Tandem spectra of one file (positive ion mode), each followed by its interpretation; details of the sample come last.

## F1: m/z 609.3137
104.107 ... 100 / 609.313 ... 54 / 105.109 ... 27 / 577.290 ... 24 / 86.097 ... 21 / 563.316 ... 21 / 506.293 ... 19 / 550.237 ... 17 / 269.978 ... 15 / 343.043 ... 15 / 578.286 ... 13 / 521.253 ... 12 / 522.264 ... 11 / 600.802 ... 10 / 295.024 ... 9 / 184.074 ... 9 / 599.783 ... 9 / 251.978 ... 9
Neutral losses: C3H9N to 550.237. Small ions: 104.107 C5H14NO+, 86.097 C5H12N+. No confident formula. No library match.

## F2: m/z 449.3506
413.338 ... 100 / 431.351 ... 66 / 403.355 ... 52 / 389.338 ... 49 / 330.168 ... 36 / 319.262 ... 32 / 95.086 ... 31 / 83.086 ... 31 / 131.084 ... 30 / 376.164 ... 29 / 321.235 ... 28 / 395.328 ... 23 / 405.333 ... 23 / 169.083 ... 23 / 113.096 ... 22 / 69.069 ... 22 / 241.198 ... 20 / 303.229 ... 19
Small ions: 95.086 C7H11+, 83.086 C6H11+, 69.069 C5H9+. No confident formula. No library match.

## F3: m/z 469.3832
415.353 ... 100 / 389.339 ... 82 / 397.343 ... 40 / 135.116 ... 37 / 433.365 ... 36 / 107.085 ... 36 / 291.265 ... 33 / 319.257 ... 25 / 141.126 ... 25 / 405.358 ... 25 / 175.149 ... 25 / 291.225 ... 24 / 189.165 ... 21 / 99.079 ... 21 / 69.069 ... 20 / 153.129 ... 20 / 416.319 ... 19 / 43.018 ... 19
Small ions: 107.085 C8H11+, 69.069 C5H9+, 43.018 C2H3O+. No confident formula. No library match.

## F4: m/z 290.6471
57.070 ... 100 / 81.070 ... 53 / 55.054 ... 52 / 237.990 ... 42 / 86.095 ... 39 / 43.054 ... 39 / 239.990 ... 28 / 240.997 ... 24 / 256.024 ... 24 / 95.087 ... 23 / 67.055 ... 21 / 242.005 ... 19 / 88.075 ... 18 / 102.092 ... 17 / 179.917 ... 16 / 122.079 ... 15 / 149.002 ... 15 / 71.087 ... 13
Small ions: 88.075 C4H10NO+, 86.095 C5H12N+, 81.070 C6H9+, 57.070 C4H9+, 55.054 C4H7+, 43.054 C3H7+. No confident formula. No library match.

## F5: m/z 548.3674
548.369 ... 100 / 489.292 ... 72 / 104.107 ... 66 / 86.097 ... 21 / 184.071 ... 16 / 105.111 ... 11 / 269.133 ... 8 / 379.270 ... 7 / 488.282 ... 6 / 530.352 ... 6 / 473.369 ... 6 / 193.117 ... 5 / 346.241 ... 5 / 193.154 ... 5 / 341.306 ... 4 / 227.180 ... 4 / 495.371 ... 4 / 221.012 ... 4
Likely formula C26H56NO7P ([M+Na]+, ion C26H56NNaO7P+). Estimated probability 0.78.
Structure candidates for C26H56NO7P [M+Na]+, most likely first: 1-O-(1-hydroxyoctadecyl)-glycero-3-phosphocholine, CCCCCCCCCCCCCCCCCC(O)OCC(O)COP(=O)([O-])OCC[N+](C)(C)C (11%); CCCCCCCCCCCCCCCCOCC(COP(=O)([O-])OCC[N+](C)(C)C)(OC)OC (6%); CCCCCCCCCCOC(COCCCCCCCCO)COP(=O)([O-])OCC[N+](C)(C)C (in silico) (3%); CCCCCCCCCCCCCCCCCCOOC(CO)COP(=O)([O-])OCC[N+](C)(C)C (3%); none of these (77%)
Peak formulas, by exact mass: m/z 86.097 C5H12N+; m/z 104.107 C5H14NO+; m/z 227.180 C17H23+; m/z 341.306 C21H41O3+; m/z 489.292 C23H47NaO7P+; m/z 548.369 C26H56NNaO7P+ (precursor)

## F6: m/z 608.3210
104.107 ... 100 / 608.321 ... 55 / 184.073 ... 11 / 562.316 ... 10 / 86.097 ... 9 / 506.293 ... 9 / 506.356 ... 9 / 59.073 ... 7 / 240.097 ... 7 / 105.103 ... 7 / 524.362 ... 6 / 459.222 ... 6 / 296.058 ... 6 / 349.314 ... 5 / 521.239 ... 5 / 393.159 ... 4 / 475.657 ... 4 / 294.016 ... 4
Ion formula probably C28H51NO11P+. Estimated probability 0.57.
Structure candidates for C28H50NO11P [M+H]+, most likely first: 2-(prostaglandin G2)-glycero-3-phosphocholine, CCCCCC(C=CC1C2CC(OO2)C1CC=CCCCC(=O)OC(CO)COP(=O)([O-])OCC[N+](C)(C)C)OO (20%); none of these (80%)
Peak formulas, by exact mass: m/z 86.097 C5H12N+; m/z 104.107 C5H14NO+; m/z 184.073 C5H15NO4P+; m/z 562.316 C27H49NO9P+; m/z 608.321 C28H51NO11P+ (precursor)

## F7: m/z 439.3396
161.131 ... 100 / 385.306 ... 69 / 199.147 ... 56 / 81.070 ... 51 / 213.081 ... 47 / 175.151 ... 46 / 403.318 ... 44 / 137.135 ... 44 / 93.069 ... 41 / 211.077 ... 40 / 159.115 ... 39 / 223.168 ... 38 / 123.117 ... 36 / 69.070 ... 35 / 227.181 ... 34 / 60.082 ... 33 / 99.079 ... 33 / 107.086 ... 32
Neutral losses: 2 H2O to 403.318, 3 H2O to 385.306. Small ions: 123.117 C9H15+, 107.086 C8H11+, 81.070 C6H9+, 69.070 C5H9+. No confident formula. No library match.

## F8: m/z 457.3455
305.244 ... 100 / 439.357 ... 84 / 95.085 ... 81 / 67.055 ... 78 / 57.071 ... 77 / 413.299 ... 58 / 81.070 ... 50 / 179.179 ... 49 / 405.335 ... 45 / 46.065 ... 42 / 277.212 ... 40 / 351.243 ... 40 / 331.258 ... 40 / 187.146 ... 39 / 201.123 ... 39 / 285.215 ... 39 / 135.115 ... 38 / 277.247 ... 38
Small ions: 95.085 C7H11+, 81.070 C6H9+, 67.055 C5H7+, 57.071 C4H9+, 46.065 C2H8N+. No confident formula. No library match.

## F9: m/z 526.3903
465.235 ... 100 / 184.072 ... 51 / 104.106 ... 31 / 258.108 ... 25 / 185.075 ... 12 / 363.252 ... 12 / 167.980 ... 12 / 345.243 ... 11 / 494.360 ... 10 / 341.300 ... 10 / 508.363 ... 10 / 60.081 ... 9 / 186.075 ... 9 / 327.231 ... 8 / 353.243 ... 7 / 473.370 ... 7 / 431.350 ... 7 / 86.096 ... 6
Ion formula probably C26H57NO7P+. Another ion of the same compound would help confirm this.

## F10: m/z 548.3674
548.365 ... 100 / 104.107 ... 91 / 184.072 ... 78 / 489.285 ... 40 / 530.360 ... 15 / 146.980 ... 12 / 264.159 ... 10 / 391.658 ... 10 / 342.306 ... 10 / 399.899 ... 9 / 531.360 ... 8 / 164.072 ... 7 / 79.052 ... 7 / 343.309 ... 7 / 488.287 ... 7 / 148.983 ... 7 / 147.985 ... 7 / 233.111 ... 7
Small ions: 104.107 C5H14NO+. No confident formula. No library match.

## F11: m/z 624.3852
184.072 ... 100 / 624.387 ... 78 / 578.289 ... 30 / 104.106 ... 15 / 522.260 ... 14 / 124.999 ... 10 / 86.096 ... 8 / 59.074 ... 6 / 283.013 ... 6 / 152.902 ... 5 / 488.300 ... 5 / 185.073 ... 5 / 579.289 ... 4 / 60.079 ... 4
Tentatively the lipid PC 22:1;O2 (C30H59NO10P, [M]+). Estimated probability 0.57.
Peak formulas, by exact mass: m/z 86.096 C5H12N+; m/z 104.106 C5H14NO+; m/z 124.999 C2H6O4P+; m/z 184.072 C5H15NO4P+; m/z 522.260 C24H43O10P+•; m/z 624.387 C30H59NO10P+ (precursor)

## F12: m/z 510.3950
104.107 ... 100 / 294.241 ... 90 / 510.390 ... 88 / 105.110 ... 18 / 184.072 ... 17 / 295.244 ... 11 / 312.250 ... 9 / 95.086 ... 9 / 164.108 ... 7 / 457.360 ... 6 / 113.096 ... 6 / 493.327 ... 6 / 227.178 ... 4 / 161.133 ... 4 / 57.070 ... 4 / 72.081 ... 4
Ion formula probably C26H57NO6P+.

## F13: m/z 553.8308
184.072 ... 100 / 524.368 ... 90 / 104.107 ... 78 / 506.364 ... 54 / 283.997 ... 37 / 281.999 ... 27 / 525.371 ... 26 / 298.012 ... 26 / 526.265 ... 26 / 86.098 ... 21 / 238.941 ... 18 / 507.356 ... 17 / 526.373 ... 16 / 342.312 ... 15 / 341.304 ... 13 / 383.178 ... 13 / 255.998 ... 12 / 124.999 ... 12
Small ions: 104.107 C5H14NO+. No confident formula. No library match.

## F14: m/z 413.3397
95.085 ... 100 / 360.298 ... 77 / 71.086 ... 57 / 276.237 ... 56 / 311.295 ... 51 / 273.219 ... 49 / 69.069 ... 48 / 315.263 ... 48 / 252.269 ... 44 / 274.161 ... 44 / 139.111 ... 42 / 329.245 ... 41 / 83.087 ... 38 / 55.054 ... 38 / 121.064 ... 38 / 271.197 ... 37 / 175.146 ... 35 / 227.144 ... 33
Small ions: 95.085 C7H11+, 71.086 C5H11+, 69.069 C5H9+, 55.054 C4H7+. Formula candidates: C23H45N2O4+ (63% of fragment height); C26H46NaO2+ (67% of fragment height). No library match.

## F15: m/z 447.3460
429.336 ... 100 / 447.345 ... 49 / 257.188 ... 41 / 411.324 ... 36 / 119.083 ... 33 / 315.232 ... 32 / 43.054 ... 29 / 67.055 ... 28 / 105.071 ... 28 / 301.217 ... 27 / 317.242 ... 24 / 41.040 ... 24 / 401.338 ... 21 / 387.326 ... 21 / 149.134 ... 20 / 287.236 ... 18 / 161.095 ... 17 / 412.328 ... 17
Likely formula C28H46O4 ([M+H]+, ion C28H47O4+). Estimated probability 0.83.
Structure candidates for C28H46O4 [M+H]+, most likely first: CC(C)C(C)CC(O)C(C)C1CCC2C3=CC(=O)C4(O)CC(O)CCC4(C)C3CCC21C (in silico) (8%); 3,5,9-Trihydroxyergost-7-en-6-one, CC(C)C(C)CCC(C)C1CCC2C3=CC(=O)C4(O)CC(O)CCC4(C)C3(O)CCC21C (6%); 3-Dehydroteasterone, CC(C)C(C)C(O)C(O)C(C)C1CCC2C3CC(=O)C4CC(=O)CCC4(C)C3CCC12C (6%); Secasterone, CC(C)C(C)C(O)C(O)C(C)C1CCC2C3CC(=O)C4CC5OC5CC4(C)C3CCC12C (4%); none of these (76%)
Peak formulas, by exact mass: m/z 41.040 C3H5+; m/z 43.054 C3H7+; m/z 161.095 C11H13O+; m/z 257.188 C18H25O+; m/z 287.236 C20H31O+; m/z 301.217 C20H29O2+; m/z 315.232 C21H31O2+; m/z 387.326 C26H43O2+; m/z 411.324 C28H43O2+; m/z 429.336 C28H45O3+; m/z 447.345 C28H47O4+ (precursor)

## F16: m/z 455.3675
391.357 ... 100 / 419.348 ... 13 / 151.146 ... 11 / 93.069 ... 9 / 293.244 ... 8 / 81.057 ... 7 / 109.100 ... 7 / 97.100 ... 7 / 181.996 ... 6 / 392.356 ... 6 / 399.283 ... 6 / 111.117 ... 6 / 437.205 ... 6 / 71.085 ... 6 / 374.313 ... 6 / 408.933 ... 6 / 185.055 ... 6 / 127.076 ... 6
Small ions: 111.117 C8H15+, 97.100 C7H13+, 71.085 C5H11+. Formula candidates: C26H51N2O2S+ (61% of fragment height). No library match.

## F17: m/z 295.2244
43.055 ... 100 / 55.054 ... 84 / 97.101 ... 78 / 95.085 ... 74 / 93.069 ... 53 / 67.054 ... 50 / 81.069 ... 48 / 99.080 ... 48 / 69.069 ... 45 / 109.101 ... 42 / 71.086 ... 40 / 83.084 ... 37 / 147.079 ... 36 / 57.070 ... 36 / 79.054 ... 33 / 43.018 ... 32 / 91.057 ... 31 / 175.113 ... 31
Small ions: 109.101 C8H13+, 97.101 C7H13+, 95.085 C7H11+, 83.084 C6H11+, 81.069 C6H9+, 79.054 C6H7+, 71.086 C5H11+, 69.069 C5H9+, 67.054 C5H7+, 57.070 C4H9+, 55.054 C4H7+, 43.055 C3H7+, 43.018 C2H3O+. No confident formula. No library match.

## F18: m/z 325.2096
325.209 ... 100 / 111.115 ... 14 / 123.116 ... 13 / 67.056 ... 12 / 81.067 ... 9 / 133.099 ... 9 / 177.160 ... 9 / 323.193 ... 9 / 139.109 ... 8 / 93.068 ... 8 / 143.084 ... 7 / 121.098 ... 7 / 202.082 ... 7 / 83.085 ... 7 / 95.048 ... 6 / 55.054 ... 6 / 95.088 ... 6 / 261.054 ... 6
Small ions: 123.116 C9H15+, 83.085 C6H11+, 55.054 C4H7+. No confident formula. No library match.

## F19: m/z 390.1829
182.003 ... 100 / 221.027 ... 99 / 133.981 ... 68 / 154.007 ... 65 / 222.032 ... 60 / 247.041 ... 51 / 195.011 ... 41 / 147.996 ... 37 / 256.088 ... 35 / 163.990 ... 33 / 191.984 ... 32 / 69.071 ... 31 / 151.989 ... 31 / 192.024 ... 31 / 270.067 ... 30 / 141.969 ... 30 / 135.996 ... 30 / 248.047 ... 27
Small ions: 69.071 C5H9+. No confident formula. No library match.

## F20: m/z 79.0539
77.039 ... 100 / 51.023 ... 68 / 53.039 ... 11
Ion formula probably C6H7+.

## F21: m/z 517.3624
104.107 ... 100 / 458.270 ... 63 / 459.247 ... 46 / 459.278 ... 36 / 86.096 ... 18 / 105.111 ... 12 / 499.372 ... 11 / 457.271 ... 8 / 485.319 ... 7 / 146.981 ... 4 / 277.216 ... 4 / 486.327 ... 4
Small ions: 104.107 C5H14NO+, 86.096 C5H12N+. No confident formula. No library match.

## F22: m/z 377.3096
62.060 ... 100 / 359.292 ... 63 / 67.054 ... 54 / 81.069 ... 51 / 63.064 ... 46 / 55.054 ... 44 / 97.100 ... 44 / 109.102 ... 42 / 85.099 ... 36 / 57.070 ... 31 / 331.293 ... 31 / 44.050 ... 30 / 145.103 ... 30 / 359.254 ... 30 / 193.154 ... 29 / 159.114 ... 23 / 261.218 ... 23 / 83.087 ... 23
Small ions: 109.102 C8H13+, 97.100 C7H13+, 81.069 C6H9+, 67.054 C5H7+, 62.060 C2H8NO+, 57.070 C4H9+, 55.054 C4H7+, 44.050 C2H6N+. No confident formula. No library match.

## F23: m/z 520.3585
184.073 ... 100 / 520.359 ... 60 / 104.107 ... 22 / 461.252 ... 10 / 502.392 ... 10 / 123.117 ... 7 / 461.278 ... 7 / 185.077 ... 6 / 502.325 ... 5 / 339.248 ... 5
Small ions: 123.117 C9H15+, 104.107 C5H14NO+. No confident formula. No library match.

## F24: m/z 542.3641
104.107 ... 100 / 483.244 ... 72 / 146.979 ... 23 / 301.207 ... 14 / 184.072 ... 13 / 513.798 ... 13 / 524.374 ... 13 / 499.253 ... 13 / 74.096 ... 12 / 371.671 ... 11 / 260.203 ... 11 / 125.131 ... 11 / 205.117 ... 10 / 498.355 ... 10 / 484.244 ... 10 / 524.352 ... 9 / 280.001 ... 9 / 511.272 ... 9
Small ions: 104.107 C5H14NO+, 74.096 C4H12N+. No confident formula. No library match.

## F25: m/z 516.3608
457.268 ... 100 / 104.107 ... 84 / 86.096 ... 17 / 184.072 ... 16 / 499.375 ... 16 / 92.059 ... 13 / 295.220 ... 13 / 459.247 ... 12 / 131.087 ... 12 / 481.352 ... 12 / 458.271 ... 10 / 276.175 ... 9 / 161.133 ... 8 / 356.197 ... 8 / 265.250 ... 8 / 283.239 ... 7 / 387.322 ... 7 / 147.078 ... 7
Small ions: 161.133 C12H17+, 104.107 C5H14NO+, 86.096 C5H12N+. No confident formula. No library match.

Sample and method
Organism: Homo sapiens
Instrument: 6545 Q-TOF LC/MS
Study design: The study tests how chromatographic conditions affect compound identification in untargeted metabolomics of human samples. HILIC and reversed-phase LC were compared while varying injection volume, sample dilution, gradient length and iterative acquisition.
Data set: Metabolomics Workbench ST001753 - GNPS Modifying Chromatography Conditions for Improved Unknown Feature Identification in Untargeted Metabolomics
Tags: GNPS
